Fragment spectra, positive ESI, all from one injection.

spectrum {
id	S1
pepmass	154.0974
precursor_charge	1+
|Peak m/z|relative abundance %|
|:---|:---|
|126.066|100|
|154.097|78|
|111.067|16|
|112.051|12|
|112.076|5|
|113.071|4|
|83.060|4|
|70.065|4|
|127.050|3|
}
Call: Ion C7H12N3O+, likely [M+H]+ of C7H11N3O; structure open. Observed at 11.7 min.
Assigned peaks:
  m/z 154.097 C7H12N3O+ precursor
  m/z 126.066 C5H8N3O+ loss of C2H4
  m/z 113.071 C5H9N2O+ loss of C2H3N
  m/z 112.076 C6H10NO+ loss of CH2N2
  m/z 112.051 C4H6N3O+ loss of C3H6
  m/z 83.060 C4H7N2+ loss of C3H5NO
  m/z 70.065 C4H8N+ loss of C3H4N2O
Ranked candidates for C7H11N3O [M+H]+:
  4-ethoxy-6-methylpyrimidin-2-amine, CCOc1cc(C)nc(N)n1: 0.11
  not listed: 0.89

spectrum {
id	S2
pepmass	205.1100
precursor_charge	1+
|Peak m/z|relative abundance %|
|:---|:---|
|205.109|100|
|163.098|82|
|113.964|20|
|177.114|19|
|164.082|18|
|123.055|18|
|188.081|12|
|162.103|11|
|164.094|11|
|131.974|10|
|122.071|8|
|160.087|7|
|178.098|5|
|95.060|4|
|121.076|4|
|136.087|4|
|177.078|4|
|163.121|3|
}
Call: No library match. No formula scored well. Neutral losses: CO to 177.114. By mass alone: 163.098 C8H11N4+, 123.055 C6H7N2O+, 122.071 C6H8N3+, 95.060 C5H7N2+. Observed at 11.7 min.

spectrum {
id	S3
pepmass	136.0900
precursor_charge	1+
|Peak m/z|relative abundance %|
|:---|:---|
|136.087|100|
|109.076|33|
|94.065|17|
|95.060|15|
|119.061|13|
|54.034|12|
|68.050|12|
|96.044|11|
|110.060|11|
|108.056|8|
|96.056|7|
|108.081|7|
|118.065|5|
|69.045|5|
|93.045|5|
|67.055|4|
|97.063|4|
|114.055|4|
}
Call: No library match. No formula scored well. By mass alone: 67.055 C5H7+. Observed at 11.7 min.

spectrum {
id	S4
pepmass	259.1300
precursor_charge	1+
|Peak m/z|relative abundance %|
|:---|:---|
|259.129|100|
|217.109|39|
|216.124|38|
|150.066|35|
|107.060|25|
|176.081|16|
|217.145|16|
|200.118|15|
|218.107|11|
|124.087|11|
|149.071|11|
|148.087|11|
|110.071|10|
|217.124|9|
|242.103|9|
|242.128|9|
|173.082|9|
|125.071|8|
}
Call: Ion C12H15N6O+, likely [M+H]+ of C12H14N6O; structure open. A better scan would help confirm this. Observed at 11.8 min.
Assigned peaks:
  m/z 259.129 C12H15N6O+ precursor
  m/z 242.128 C12H14N6+•
  m/z 242.103 C12H12N5O+ loss of NH3
  m/z 217.109 C11H13N4O+ loss of CH2N2
  m/z 216.124 C11H14N5+ loss of HNCO
  m/z 176.081 C9H10N3O+ loss of C3H5N3
  m/z 173.082 C9H9N4+ loss of C3H6N2O
  m/z 150.066 C7H8N3O+
  m/z 149.071 C8H9N2O+
  m/z 148.087 C8H10N3+
  m/z 125.071 C6H9N2O+
  m/z 124.087 C6H10N3+
  m/z 110.071 C5H8N3+
  m/z 107.060 C6H7N2+

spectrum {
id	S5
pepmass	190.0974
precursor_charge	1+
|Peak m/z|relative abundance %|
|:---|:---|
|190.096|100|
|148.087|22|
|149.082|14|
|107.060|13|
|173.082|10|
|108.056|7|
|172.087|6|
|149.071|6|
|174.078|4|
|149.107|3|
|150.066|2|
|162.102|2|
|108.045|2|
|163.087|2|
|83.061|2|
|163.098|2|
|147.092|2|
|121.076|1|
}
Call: Ion C10H12N3O+, likely [M+H]+ of C10H11N3O; structure open. Observed at 11.8 min.
Assigned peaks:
  m/z 190.096 C10H12N3O+ precursor
  m/z 172.087 C10H10N3+ loss of H2O
  m/z 163.087 C9H11N2O+ loss of HCN
  m/z 162.102 C9H12N3+ loss of CO
  m/z 150.066 C7H8N3O+ loss of C3H4
  m/z 149.071 C8H9N2O+ loss of C2H3N
  m/z 148.087 C8H10N3+ loss of C2H2O
  m/z 147.092 C9H11N2+ loss of HNCO
  m/z 121.076 C7H9N2+ loss of C3H3NO
  m/z 108.056 C5H6N3+ loss of C5H6O
  m/z 108.045 C6H6NO+ loss of C4H6N2
  m/z 107.060 C6H7N2+ loss of C4H5NO
  m/z 83.061 C4H7N2+
Ranked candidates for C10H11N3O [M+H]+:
  Cc1cc(C)n2c(=O)cc(C)nc2n1 (in silico): 0.10
  not listed: 0.90

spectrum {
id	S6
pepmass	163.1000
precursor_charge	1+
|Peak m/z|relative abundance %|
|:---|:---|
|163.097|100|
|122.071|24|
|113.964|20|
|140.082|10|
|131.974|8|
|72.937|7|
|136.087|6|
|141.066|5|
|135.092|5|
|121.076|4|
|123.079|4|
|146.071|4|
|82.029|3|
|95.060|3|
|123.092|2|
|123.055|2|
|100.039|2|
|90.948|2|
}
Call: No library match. No formula scored well. Observed at 11.8 min.

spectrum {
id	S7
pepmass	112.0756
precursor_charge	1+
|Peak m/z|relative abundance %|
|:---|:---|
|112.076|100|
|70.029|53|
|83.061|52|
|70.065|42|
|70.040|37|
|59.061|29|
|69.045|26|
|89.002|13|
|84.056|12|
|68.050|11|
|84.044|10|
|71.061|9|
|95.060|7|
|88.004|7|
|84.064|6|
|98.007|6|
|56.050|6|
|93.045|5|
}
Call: Ion C6H10NO+, likely [M+H]+ of C6H9NO; structure open. Observed at 11.8 min.

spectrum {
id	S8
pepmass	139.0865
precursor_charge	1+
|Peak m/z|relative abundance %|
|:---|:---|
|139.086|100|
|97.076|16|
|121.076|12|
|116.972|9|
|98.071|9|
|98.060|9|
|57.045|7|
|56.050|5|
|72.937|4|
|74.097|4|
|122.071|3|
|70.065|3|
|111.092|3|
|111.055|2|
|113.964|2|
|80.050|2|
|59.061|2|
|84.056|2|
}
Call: Ion formula probably C7H11N2O+. Observed at 11.8 min.
Assigned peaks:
  m/z 139.086 C7H11N2O+ precursor
  m/z 121.076 C7H9N2+ loss of H2O
  m/z 111.092 C6H11N2+ loss of CO
  m/z 111.055 C5H7N2O+ loss of C2H4
  m/z 98.060 C5H8NO+ loss of C2H3N
  m/z 97.076 C5H9N2+ loss of C2H2O
  m/z 80.050 C5H6N+ loss of C2H5NO
  m/z 70.065 C4H8N+ loss of C3H3NO
  m/z 59.061 C2H7N2+ loss of C5H4O
  m/z 57.045 C2H5N2+ loss of C5H6O
  m/z 56.050 C3H6N+ loss of C4H5NO

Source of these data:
Organism or sample type: Homo sapiens
Mass spectrometer: Q Exactive
Preparation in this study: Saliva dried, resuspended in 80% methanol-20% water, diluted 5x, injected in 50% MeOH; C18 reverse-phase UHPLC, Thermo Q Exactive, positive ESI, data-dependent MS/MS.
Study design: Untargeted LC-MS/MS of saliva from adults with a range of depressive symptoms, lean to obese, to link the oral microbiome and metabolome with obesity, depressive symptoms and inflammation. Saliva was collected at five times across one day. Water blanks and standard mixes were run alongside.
Extract: 80% methanol
Time: waking
Material: saliva
Title: SEED - Saliva Dataset
